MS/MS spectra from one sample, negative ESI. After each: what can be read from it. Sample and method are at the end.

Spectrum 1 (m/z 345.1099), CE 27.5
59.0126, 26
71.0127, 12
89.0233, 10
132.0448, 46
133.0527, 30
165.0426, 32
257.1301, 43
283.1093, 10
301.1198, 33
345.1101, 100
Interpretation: Losses from the precursor: CO2 to 301.1198. No confident formula. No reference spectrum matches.

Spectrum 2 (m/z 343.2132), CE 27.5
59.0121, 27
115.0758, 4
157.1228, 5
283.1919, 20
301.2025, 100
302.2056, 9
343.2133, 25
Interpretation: Losses from the precursor: C2H2O to 301.2025, C2H4O2 to 283.1919. Candidate ion formulas, none certain: C18H31O6- (score 0.39, explains 34%). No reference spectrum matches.

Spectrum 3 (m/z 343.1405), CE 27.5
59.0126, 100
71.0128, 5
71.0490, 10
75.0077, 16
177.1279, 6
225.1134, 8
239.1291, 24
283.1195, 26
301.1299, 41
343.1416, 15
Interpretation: Losses from the precursor: C2H2O to 301.1299, C2H4O2 to 283.1195. No confident formula. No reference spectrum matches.

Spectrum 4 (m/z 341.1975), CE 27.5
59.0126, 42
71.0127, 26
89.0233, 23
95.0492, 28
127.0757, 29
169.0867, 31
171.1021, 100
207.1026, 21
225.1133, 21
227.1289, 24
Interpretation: Ion C18H29O6-, likely [M-H]- of C18H30O6; structure open.

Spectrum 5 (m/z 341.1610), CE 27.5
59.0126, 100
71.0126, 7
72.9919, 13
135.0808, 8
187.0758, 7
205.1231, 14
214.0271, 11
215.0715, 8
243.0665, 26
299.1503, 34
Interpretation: Ion C17H25O7-, likely [M-H]- of C17H26O7; structure open.

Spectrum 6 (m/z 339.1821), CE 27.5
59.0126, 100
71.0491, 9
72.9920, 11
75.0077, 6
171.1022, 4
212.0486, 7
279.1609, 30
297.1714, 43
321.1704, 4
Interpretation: Losses from the precursor: C2H2O to 297.1714, C2H4O2 to 279.1609. No confident formula. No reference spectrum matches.

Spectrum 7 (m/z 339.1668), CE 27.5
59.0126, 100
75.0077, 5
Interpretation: Candidate ion formulas, none certain: C15H23N4O5- (score 0.32, explains 85%). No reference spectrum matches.

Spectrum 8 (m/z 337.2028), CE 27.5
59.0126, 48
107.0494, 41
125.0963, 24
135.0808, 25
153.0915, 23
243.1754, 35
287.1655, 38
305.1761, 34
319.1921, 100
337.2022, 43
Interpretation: Losses from the precursor: H2O to 319.1921, CH4O to 305.1761. No confident formula. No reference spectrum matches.

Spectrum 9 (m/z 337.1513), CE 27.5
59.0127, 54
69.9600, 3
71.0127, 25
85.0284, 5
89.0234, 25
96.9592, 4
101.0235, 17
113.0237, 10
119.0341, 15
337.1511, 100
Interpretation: Candidate ion formulas, none certain: C15H21N4O5- (score 0.23, explains 89%). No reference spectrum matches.

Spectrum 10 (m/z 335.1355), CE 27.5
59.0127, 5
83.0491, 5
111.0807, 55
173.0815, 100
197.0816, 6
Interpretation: Candidate ion formulas, none certain: C15H19N4O5- (score 0.08, explains 91%). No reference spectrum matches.

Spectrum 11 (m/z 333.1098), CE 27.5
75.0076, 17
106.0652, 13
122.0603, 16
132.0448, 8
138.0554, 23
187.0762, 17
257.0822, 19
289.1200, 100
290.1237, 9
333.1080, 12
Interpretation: Losses from the precursor: CO2 to 289.1200. No confident formula. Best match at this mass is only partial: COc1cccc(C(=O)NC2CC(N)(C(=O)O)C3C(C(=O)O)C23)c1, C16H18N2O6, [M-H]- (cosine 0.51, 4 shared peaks).

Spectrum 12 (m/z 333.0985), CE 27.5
75.0076, 100
95.9513, 14
96.9592, 21
151.0065, 28
187.0761, 53 = C12H11O2- (C5H6O5 lost)
213.0924, 17 = C14H13O2- (C3H4O5 lost)
215.0713, 13 = C13H11O3- (C4H6O4 lost)
231.1023, 16 = C14H15O3- (C3H2O4 lost)
257.0822, 89 = C15H13O4- (C2H4O3 lost)
263.0965, 15
Interpretation: Ion C17H17O7-, likely [M-H]- of C17H18O7; structure open.

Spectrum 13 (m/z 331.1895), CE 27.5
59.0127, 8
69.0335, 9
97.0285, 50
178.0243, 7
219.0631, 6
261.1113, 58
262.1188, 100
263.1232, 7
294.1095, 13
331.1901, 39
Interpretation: No confident formula. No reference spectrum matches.

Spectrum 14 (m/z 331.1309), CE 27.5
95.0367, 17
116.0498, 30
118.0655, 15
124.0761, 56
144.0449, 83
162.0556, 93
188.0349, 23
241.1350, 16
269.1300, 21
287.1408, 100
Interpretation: Losses from the precursor: CO2 to 287.1408. Fragments with one fitting formula: 95.0367 C3H3N4-. No confident formula. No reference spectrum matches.

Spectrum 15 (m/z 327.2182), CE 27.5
59.0127, 7
71.0125, 4
85.0284, 5
171.1022, 18 = C9H15O3- (C9H16O2 lost)
185.1182, 5 = C10H17O3- (C8H14O2 lost)
197.1179, 18 = C11H17O3- (C7H14O2 lost)
211.1345, 5 = C12H19O3- (C6H12O2 lost)
239.1644, 6
291.1964, 5 = C18H27O3- (2 H2O lost)
327.2180, 100 = C18H31O5- precursor
Interpretation: A weak lead: FA 18:2;O3, C18H32O5, [M-H]-.

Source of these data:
Study organism: Causonis japonica
Mass spectrometer: Q Exactive
Data set: Reference metabolome of Causonis japonica, several tissues, redundant spectra removed
